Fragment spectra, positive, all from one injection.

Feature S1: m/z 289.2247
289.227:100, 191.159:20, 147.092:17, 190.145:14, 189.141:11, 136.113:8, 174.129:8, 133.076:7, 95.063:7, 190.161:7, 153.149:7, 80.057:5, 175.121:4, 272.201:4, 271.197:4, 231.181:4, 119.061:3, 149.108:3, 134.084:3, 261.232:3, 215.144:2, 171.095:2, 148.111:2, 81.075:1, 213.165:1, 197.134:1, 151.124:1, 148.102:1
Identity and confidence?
Mass differences fit CO to 261.232. Low-mass fragments fit 151.124 C9H15N2+, 136.113 C9H14N+. Retention time: 1.3 min.

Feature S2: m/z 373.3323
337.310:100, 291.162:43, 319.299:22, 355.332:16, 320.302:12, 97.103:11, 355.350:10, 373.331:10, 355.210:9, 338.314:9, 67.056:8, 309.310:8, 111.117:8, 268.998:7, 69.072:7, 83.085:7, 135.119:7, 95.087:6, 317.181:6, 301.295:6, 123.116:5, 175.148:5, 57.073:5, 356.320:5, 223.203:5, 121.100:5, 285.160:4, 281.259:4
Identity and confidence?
Ion formula C22H45O4+; adduct and structure open. This scan alone may not settle the call. Confidence 0.92. Retention time: 1.3 min.
Peak formulas, by exact mass: 373.331 = precursor; 337.310 = C22H41O2+ (2 H2O lost); 319.299 = C22H39O+ (3 H2O lost); 175.148 = C13H19+ (C9H26O4 lost); 123.116 = C9H15+; 111.117 = C8H15+; 83.085 = C6H11+

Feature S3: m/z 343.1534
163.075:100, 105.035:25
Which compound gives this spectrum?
Tentatively Di(propylene glycol) dibenzoate, CC(COCC(C)OC(=O)c1ccccc1)OC(=O)c1ccccc1 (C20H22O5, [M+H]+). Likely class: Benzene and substituted derivatives. Confidence 0.69. Retention time: 1.0 min.
Ranked candidates for C20H22O5 [M+H]+: Di(propylene glycol) dibenzoate, CC(COCC(C)OC(=O)c1ccccc1)OC(=O)c1ccccc1 (0.69); 2-(2-benzoyloxypropoxy)propyl benzoate, CC(COC(=O)c1ccccc1)OCC(C)OC(=O)c1ccccc1 (0.09); 3-(3-benzoyloxypropoxy)propyl benzoate, O=C(OCCCOCCCOC(=O)c1ccccc1)c1ccccc1 (0.08); 2-(1-benzoyloxypropan-2-yloxy)propyl benzoate, CC(COC(=O)c1ccccc1)OC(C)COC(=O)c1ccccc1 (0.08); none of these (0.06)
Peak formulas, by exact mass: 163.075 = C10H11O2+ (C10H12O3 lost)

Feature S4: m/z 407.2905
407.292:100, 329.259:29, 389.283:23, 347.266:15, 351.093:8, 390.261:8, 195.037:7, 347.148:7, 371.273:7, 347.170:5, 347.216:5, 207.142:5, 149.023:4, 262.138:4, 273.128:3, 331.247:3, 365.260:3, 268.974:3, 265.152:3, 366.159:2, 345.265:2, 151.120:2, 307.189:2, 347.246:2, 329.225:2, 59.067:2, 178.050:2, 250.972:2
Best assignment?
Tentative composition C23H39N2O4+. Retention time: 1.1 min.

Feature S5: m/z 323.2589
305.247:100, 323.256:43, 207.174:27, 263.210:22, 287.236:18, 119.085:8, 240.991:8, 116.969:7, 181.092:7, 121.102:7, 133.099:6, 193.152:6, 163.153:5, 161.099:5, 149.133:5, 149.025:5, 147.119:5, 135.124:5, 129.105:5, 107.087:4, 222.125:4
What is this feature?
Ion formula C20H35O3+; adduct and structure open. This scan alone may not settle the call. Confidence 0.94. Retention time: 1.1 min.
Peak formulas, by exact mass: 323.256 = precursor; 305.247 = C20H33O2+ (H2O lost); 207.174 = C14H23O+ (C6H12O2 lost); 149.133 = C11H17+ (C9H18O3 lost); 121.102 = C9H13+

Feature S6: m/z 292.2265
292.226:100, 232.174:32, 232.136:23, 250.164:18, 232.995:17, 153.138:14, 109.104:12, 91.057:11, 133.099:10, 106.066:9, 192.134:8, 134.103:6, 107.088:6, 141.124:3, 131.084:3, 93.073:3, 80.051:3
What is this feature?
Tentative composition C18H30NO2+. This scan alone may not settle the call. Retention time: 1.0 min.

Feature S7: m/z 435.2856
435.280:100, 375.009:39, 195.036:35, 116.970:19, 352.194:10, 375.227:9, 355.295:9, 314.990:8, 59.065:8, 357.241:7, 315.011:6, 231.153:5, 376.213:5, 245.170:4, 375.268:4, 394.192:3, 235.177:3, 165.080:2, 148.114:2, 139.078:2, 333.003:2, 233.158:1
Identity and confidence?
Mass differences fit C3H9N to 376.213, C6H6 to 357.241. Retention time: 1.1 min.

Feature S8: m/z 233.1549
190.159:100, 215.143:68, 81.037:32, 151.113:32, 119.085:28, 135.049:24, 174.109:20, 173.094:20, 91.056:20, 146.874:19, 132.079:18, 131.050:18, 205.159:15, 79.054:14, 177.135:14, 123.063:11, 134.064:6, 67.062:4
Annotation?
Low-mass fragments fit 119.085 C9H11+, 79.054 C6H7+. Retention time: 1.0 min.

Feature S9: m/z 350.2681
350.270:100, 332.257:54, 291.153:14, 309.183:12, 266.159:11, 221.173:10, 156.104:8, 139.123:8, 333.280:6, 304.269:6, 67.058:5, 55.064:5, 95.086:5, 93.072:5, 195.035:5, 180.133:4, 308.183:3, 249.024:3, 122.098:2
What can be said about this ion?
Tentative composition C21H36NO3+. Retention time: 1.3 min.

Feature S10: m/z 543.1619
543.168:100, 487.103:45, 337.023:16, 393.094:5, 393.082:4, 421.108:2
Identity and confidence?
Mass differences fit C4H8 to 487.103. Candidate ion formulas, none certain: C23H31N2O11S+ (100% of fragment height). Retention time: 0.9 min.

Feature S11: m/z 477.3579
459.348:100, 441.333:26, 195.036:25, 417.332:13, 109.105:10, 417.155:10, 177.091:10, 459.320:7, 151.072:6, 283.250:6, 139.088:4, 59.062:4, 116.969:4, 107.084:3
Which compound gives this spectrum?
Tentative composition C29H49O5+. Confidence 0.55. Retention time: 1.3 min.
Ranked candidates for C29H48O5 [M+H]+: CC12CCC(O)CC1CCC1C3CC4OC5(CC(C)(C)C(C)(C)O5)C(C)(O)C4C3(C)CC(O)C12 (0.13); CCC1(CC)CCC2(OC3CC4C5CCC6CC(O)CCC6(C)C5C(O)CC4(C)C3C2(C)O)O1 (0.05); none of these (0.82)
Peak formulas, by exact mass: 459.348 = C29H47O4+ (H2O lost); 177.091 = C11H13O2+

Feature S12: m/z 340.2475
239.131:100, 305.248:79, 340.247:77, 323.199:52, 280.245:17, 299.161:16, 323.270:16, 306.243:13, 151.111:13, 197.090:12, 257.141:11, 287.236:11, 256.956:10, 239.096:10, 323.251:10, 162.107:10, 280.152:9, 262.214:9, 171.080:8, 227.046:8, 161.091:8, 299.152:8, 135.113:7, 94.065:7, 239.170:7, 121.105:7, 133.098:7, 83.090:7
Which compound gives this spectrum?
Tentative composition C19H34NO4+. This scan alone may not settle the call. Much of the strong signal is not assigned to this ion. Retention time: 1.0 min.

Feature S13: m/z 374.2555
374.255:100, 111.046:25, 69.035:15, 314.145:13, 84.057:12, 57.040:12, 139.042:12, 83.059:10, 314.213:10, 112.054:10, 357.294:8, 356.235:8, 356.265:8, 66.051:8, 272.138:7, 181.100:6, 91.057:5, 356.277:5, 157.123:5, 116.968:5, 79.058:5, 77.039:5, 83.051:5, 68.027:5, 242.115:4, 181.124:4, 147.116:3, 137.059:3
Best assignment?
Low-mass fragments fit 77.039 C6H5+. Retention time: 1.0 min.

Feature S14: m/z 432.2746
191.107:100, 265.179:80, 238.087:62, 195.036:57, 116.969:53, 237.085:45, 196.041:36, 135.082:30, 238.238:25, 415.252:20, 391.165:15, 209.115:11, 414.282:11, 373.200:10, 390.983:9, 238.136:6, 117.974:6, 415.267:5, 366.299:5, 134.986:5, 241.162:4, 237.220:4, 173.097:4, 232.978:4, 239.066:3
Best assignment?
Ion formula C25H38NO5+; adduct and structure open. Retention time: 1.1 min.

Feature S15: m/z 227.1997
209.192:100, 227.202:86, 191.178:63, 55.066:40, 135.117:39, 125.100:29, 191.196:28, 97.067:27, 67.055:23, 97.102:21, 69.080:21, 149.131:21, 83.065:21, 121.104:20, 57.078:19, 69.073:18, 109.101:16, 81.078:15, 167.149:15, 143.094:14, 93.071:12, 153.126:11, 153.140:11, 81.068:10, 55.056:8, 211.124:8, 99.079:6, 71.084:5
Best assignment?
Likely formula C14H26O2 ([M+H]+, ion C14H27O2+). Retention time: 1.5 min.

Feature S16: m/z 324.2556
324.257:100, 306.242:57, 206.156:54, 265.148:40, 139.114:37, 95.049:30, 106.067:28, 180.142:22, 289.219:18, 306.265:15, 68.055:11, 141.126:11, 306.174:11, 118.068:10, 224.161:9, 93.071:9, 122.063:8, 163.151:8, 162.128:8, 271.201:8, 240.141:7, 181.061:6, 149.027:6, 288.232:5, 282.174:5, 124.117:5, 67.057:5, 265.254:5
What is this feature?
Mass differences fit H2O + NH3 to 289.219. Low-mass fragments fit 162.128 C11H16N+, 93.071 C7H9+. Retention time: 1.1 min.

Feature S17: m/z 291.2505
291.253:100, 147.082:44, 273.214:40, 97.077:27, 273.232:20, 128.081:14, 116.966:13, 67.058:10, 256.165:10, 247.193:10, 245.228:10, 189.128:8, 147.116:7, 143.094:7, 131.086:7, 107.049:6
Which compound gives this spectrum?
Not annotated. Retention time: 1.3 min.

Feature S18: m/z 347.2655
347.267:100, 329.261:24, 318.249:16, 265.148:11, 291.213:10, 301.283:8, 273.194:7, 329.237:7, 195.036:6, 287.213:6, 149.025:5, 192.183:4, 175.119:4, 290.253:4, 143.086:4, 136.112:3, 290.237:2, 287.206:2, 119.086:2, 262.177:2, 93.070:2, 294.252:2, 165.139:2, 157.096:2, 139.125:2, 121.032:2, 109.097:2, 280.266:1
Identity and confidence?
Low-mass fragments fit 165.139 C10H17N2+, 143.086 C11H11+, 136.112 C9H14N+, 119.086 C9H11+, 93.070 C7H9+. Retention time: 1.2 min.

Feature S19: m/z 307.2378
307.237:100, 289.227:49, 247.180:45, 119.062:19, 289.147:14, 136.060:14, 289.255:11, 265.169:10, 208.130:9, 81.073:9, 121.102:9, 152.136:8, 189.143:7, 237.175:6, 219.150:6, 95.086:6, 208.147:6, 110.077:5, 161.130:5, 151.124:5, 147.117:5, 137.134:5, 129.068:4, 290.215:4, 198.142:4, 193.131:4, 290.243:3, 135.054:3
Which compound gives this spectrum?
Candidate ion formulas, none certain: C18H31N2O2+ (50% of fragment height). If right, neutral C18H30N2O2, [M+H]+. Under C18H31N2O2+: fragment formulas: 289.227 C18H29N2O+, 247.180 C15H23N2O+, 219.150 C13H19N2O+, 151.124 C9H15N2+, 147.117 C11H15+, 121.102 C9H13+, 119.062 C7H7N2+, 95.086 C7H11+. Retention time: 1.0 min.

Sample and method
Source given for the study: Homo sapiens/Rattus norvegicus
Method: QTOF positive mode
Title: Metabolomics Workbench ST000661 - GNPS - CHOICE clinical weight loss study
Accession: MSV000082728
